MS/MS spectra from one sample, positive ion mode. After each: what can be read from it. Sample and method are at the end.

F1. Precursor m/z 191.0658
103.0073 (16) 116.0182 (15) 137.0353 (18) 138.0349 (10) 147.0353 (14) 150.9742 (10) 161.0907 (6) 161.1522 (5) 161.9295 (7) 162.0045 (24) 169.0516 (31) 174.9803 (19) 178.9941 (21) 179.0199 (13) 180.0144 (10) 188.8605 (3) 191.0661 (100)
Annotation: Mass differences fit 3 H2O to 137.0353. No formula scored well. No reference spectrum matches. Retention 2.3 min.

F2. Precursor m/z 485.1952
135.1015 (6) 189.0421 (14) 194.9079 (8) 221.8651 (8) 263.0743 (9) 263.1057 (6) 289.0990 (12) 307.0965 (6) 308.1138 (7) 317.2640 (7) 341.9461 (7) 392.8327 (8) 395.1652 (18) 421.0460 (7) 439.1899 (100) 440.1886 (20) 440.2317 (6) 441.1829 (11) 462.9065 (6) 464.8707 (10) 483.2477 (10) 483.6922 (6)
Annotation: Mass differences fit CH2O2 to 439.1899. Fragments with one fitting formula: 135.1015 C6H15O3+. Ranked ion formulas (unconfirmed): C25H29N2O8+, score 0.26; C22H33N2O8S+, score 0.17; C18H33N2O13+, score 0.11. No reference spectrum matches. Retention 2.4 min.

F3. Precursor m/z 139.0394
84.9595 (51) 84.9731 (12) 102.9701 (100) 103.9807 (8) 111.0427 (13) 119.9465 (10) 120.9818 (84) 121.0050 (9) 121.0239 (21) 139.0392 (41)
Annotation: Likely formula C7H6O3 ([M+H]+, ion C7H7O3+). Much of the strong signal is not assigned to this ion. Retention 3.0 min.

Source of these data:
Species: Homo sapiens
Mass spectrometer: maXis
Clinical group: healthy
Material: facial skin swab
Method: C18 reverse phase, ESI positive, maXis
Extract: ethanol-water 1:1
Dataset: Shiseido skin samples
Keywords: skin, beauty products
Accession: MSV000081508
